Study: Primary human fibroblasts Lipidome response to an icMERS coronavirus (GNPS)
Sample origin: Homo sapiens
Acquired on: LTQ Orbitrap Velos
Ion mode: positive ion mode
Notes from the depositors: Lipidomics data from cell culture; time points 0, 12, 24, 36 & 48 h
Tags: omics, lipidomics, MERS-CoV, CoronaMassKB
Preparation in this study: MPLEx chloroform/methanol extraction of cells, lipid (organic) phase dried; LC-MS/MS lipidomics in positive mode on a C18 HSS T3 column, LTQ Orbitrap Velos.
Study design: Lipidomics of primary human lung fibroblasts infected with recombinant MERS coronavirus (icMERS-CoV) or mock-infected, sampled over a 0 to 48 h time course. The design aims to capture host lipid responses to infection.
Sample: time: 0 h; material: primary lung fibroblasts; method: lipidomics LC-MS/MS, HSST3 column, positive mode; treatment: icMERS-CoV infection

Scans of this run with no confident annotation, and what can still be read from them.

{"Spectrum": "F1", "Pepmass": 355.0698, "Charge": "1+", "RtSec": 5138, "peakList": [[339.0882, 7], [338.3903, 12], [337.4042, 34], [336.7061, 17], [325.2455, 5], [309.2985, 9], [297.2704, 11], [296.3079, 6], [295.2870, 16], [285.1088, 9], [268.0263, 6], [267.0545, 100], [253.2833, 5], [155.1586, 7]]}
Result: Likely siloxane background ion. This scan alone may not settle the call. (p = 0.93)

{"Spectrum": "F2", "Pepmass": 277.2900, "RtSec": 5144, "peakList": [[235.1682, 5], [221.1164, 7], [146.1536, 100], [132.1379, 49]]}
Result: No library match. Formula: undetermined.

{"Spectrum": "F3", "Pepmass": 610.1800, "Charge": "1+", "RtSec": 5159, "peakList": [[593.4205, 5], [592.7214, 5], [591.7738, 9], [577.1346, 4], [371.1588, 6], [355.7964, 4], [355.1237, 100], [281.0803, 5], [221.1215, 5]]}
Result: Likely siloxane background ion. This scan alone may not settle the call. (p = 0.88)

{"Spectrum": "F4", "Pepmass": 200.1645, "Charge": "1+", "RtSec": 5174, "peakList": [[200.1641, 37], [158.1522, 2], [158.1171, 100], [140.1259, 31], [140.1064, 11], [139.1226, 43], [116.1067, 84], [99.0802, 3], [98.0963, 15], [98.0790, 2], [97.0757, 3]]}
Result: Likely formula C11H21NO2 ([M+H]+, ion C11H22NO2+). (p = 0.74).
Assigned peaks: 98.0963: C6H12N+; 116.1067: C6H14NO+ (loss of C5H8O); 140.1064: C8H14NO+ (loss of C3H8O); 158.1171: C8H16NO2+ (loss of C3H6); 200.1641: C11H22NO2+ precursor

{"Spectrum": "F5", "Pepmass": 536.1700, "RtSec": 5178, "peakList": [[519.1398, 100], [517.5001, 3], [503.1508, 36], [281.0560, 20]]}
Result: Likely siloxane background ion. This scan alone may not settle the call. (p = 0.93)

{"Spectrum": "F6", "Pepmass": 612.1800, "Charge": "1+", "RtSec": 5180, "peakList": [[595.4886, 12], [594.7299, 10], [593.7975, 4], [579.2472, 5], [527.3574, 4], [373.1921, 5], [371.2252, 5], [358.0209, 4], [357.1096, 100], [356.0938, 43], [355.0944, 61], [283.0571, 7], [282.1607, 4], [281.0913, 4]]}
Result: Likely siloxane background ion. This scan alone may not settle the call. (p = 0.84)

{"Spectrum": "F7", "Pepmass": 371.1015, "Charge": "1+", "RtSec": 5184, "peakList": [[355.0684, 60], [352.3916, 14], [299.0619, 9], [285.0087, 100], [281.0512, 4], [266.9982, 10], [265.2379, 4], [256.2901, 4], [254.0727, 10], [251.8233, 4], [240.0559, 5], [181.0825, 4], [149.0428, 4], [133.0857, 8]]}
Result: Likely siloxane background ion. (p = 0.95)

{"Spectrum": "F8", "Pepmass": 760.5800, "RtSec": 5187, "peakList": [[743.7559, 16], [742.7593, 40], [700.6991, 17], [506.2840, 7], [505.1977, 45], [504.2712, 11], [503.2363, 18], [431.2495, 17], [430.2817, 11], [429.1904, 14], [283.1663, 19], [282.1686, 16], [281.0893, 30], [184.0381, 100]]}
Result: Best ion formula, uncertain: C42H83NO8P+. This scan alone may not settle the call.

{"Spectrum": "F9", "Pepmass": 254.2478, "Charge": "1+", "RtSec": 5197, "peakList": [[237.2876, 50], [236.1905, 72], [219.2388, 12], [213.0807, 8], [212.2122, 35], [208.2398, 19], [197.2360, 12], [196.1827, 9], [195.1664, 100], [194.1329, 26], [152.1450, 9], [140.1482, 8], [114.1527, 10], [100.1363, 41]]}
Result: Best ion formula, uncertain: C16H32NO+. This scan alone may not settle the call. Much of the strong signal is not assigned to this ion.

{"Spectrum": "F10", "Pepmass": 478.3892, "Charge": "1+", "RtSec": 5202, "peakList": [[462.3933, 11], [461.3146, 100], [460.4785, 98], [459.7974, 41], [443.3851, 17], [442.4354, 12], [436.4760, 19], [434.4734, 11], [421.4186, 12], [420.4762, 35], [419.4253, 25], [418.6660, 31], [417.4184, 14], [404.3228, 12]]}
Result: Best ion formula, uncertain: C29H52NO4+. Much of the strong signal is not assigned to this ion.

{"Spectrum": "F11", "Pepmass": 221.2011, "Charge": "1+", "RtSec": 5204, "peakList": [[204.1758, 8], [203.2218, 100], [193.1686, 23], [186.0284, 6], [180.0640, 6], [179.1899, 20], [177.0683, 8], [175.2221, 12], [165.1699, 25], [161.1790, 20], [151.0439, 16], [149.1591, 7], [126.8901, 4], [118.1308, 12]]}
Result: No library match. Formula: undetermined. Mass differences fit C2H4 to 193.1686, C2H2O to 179.1899, C2H4O2 to 161.1790.

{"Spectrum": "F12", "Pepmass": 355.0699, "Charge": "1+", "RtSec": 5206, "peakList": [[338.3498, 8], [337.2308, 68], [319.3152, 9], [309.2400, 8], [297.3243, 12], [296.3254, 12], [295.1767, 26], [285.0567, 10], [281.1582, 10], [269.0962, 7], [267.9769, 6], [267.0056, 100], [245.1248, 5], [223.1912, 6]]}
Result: Likely siloxane background ion. This scan alone may not settle the call. (p = 0.93)

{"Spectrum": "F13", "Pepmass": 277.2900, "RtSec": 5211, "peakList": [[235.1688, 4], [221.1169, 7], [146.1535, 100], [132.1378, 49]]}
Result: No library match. Formula: undetermined.

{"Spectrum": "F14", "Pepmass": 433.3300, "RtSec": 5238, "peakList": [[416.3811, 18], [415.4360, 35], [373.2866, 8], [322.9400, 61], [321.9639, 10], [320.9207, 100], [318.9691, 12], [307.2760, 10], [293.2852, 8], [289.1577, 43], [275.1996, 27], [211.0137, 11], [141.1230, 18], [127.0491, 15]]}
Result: Best ion formula, uncertain: C27H45O4+. Much of the strong signal is not assigned to this ion.

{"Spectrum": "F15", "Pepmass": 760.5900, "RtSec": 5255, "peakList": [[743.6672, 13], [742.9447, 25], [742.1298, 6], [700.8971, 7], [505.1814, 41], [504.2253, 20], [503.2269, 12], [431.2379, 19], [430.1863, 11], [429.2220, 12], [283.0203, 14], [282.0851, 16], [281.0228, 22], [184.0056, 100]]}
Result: Best ion formula, uncertain: C42H83NO8P+. This scan alone may not settle the call.

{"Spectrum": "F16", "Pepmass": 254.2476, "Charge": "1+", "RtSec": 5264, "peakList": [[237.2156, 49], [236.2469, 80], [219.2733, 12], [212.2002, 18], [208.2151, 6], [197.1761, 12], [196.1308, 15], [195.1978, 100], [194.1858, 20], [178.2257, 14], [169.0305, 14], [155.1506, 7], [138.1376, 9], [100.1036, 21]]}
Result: Likely formula C16H31NO ([M+H]+, ion C16H32NO+). Much of the strong signal is not assigned to this ion.

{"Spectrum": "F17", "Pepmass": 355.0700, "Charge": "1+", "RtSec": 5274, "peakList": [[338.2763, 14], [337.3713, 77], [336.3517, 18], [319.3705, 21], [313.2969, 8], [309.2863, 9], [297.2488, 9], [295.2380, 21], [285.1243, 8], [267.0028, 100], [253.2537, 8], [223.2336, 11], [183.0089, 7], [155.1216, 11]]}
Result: Likely siloxane background ion. This scan alone may not settle the call. (p = 0.93)

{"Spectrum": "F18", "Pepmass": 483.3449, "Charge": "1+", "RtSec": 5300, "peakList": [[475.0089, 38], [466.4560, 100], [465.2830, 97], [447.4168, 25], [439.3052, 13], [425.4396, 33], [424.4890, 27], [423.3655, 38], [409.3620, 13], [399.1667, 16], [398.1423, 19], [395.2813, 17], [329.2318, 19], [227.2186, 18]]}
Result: Best ion formula, uncertain: C29H48NaO4+. Another ion of the same compound would help confirm this.

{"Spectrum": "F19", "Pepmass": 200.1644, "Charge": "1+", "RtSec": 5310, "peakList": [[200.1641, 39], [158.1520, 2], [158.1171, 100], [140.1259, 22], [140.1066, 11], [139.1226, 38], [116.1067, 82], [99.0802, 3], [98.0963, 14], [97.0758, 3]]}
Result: Likely formula C11H21NO2 ([M+H]+, ion C11H22NO2+). (p = 0.74).
Assigned peaks: 98.0963: C6H12N+; 116.1067: C6H14NO+ (loss of C5H8O); 140.1066: C8H14NO+ (loss of C3H8O); 158.1171: C8H16NO2+ (loss of C3H6); 200.1641: C11H22NO2+ precursor

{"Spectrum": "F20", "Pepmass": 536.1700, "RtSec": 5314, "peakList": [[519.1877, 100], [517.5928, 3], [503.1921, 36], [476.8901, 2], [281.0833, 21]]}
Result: Likely siloxane background ion. This scan alone may not settle the call. (p = 0.93)

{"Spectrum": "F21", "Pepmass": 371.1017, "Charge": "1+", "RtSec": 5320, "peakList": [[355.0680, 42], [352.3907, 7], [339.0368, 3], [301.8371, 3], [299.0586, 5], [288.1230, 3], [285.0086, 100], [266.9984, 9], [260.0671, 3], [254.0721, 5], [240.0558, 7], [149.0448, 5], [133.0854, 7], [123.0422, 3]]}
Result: Likely siloxane background ion. This scan alone may not settle the call. (p = 0.93)

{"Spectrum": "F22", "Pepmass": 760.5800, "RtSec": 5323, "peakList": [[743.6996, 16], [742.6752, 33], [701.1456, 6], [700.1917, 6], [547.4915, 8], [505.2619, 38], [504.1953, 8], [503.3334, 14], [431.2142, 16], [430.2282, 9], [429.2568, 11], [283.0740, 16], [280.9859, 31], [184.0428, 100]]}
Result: Best ion formula, uncertain: C42H83NO8P+. This scan alone may not settle the call.

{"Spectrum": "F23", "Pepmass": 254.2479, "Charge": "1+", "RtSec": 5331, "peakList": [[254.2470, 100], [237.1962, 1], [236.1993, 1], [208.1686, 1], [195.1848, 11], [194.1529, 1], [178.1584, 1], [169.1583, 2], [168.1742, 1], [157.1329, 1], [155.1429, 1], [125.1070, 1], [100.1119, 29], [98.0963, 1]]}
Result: Likely formula C16H31NO ([M+H]+, ion C16H32NO+). (p = 0.75).
Assigned peaks: 98.0963: C6H12N+; 100.1119: C6H14N+; 155.1429: C10H19O+ (loss of C6H13N); 168.1742: C11H22N+ (loss of C5H10O); 169.1583: C11H21O+ (loss of C5H11N); 254.2470: C16H32NO+ precursor

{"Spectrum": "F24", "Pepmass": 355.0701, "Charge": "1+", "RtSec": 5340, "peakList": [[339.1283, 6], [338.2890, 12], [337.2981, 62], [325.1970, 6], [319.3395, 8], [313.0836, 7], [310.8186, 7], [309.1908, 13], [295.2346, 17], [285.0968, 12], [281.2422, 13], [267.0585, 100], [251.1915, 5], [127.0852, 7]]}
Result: Likely siloxane background ion. This scan alone may not settle the call. (p = 0.93)

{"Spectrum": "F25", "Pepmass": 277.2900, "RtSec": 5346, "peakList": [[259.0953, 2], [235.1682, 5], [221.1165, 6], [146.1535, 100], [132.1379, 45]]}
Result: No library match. Formula: undetermined.

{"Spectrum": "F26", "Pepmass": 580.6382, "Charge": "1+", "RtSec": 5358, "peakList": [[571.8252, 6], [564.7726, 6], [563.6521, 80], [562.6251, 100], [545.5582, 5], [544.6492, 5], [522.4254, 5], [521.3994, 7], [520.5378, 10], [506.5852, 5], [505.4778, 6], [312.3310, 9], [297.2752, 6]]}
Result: Best ion formula, uncertain: C39H82NO+. (p = 0.79).
Assigned peaks: 562.6251: C39H80N+ (loss of H2O)

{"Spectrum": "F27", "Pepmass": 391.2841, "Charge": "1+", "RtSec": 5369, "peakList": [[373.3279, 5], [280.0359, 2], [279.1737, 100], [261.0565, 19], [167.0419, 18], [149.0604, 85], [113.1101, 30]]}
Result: Best ion formula, uncertain: C24H39O4+. Much of the strong signal is not assigned to this ion.

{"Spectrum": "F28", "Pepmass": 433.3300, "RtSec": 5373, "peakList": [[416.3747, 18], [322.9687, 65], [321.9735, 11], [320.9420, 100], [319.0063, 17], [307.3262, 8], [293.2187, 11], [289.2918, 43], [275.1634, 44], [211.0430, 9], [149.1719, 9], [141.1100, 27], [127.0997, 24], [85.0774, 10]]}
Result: Best ion formula, uncertain: C27H45O4+. Much of the strong signal is not assigned to this ion.

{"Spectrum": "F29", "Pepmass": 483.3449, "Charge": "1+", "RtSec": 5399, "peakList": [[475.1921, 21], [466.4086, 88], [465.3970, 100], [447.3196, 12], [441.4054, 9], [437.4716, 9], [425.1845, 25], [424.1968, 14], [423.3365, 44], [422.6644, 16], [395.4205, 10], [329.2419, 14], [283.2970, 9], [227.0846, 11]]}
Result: Best ion formula, uncertain: C29H48NaO4+. Another ion of the same compound would help confirm this.

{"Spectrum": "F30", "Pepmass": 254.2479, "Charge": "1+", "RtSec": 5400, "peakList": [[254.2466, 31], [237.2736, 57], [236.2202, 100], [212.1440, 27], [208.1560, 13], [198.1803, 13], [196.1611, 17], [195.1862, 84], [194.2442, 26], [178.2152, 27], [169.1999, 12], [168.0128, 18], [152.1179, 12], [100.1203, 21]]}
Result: Best ion formula, uncertain: C16H32NO+. This scan alone may not settle the call. Much of the strong signal is not assigned to this ion.
